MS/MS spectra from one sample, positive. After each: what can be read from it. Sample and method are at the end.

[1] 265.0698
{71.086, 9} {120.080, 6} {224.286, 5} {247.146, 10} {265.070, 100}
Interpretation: Ion formula C12H10N4NaO2+; adduct and structure open. This ion alone may not settle the call. tR 5.9 min.

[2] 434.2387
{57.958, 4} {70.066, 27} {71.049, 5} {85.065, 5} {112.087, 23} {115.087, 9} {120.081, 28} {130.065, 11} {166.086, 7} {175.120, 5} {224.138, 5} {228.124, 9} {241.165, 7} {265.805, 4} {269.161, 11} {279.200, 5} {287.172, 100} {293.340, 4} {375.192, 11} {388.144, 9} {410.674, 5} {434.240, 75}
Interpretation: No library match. Formula: undetermined. Fragments with one fitting formula: 130.065 C9H8N+, 120.081 C8H10N+, 115.087 C5H11N2O+, 112.087 C5H10N3+, 71.049 C4H7O+, 70.066 C4H8N+. Often a marker: 120.081 (phenylalanine immonium), 70.066 (proline immonium); isomers are possible. tR 6.2 min.

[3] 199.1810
{69.070, 7} [C5H9+] {71.086, 6} [C5H11+] {78.997, 3} {81.070, 3} {85.065, 3} {86.097, 28} [C5H12N+] {87.056, 4} {95.086, 3} {97.008, 4} {97.065, 3} {98.097, 7} [C6H12N+] {106.992, 30} {107.086, 3} {111.117, 3} {115.964, 4} {116.962, 3} {121.101, 6} [C9H13+] {125.003, 30} {154.159, 100} [C10H20N+] {158.003, 31} {176.013, 7} {199.181, 48} [precursor]
Interpretation: Tentative composition C11H23N2O+. May be an in-source fragment. Confidence 0.76. tR 6.3 min.

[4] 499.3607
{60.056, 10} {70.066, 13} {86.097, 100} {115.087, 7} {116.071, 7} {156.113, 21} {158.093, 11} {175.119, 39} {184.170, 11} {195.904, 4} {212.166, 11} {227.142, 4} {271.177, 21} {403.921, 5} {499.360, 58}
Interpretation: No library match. Tentative formulas, best first: C24H47N6O5+ (score 0.11, explains 86%). Fragments with one fitting formula: 158.093 C6H12N3O2+, 156.113 C7H14N3O+, 116.071 C5H10NO2+, 115.087 C5H11N2O+, 86.097 C5H12N+, 70.066 C4H8N+. Often a marker: 86.097 (leucine or isoleucine immonium); isomers are possible. tR 6.7 min.

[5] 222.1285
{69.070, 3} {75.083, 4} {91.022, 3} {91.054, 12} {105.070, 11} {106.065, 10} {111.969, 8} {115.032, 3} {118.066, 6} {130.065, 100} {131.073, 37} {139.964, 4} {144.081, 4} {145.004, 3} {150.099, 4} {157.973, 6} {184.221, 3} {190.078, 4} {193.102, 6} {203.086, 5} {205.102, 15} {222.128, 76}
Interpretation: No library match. Tentative formulas, best first: C16H16N+ (score 0.79, explains 68%). The first would be C16H15N as [M+H]+. Assuming C16H16N+: fragments: 205.102 C16H13+, 193.102 C15H13+, 144.081 C10H10N+, 130.065 C9H8N+, 118.066 C8H8N+, 106.065 C7H8N+, 105.070 C8H9+, 91.054 C7H7+. Losses from the precursor: NH3 to 205.102. tR 7.0 min.

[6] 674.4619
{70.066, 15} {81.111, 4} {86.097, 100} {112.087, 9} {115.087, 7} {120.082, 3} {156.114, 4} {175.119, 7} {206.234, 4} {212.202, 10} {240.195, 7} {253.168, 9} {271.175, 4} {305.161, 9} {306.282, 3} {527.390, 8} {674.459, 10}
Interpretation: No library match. Formula: undetermined. Fragments with one fitting formula: 115.087 C5H11N2O+, 112.087 C5H10N3+, 86.097 C5H12N+, 70.066 C4H8N+. Often a marker: 86.097 (leucine or isoleucine immonium), 70.066 (proline immonium); isomers are possible. tR 8.8 min.

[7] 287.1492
{69.034, 5} [C4H5O+] {69.070, 2} {71.050, 3} {71.086, 16} [C5H11+] {99.081, 13} [C6H11O+] {113.060, 100} [C6H9O2+] {187.097, 4} {215.128, 17} [C11H19O4+]
Interpretation: Tentatively C=C(C)C(=O)OCCOCCOCCOC(=O)C(=C)C (C14H22O6, [M+H]+). Confidence 0.65. tR 8.9 min.
Possible structures for C14H22O6 [M+H]+ (probability): C=C(C)C(=O)OCCOCCOCCOC(=O)C(=C)C: 0.65 | something else: 0.35

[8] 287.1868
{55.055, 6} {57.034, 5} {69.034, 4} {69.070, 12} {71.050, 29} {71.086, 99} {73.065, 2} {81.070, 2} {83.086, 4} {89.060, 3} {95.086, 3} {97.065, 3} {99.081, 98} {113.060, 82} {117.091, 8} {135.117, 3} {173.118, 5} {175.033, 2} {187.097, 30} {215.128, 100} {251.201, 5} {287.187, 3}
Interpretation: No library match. Formula: undetermined. Fragments with one fitting formula: 117.091 C6H13O2+, 113.060 C6H9O2+, 99.081 C6H11O+, 71.086 C5H11+, 71.050 C4H7O+, 69.070 C5H9+, 57.034 C3H5O+, 55.055 C4H7+. tR 8.9 min.

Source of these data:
Acquired on: Q Exactive
Method: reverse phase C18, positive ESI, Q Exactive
Material: Cheese
Extract: methanol-water 1:1
Data set: Burger ingredients common human diet
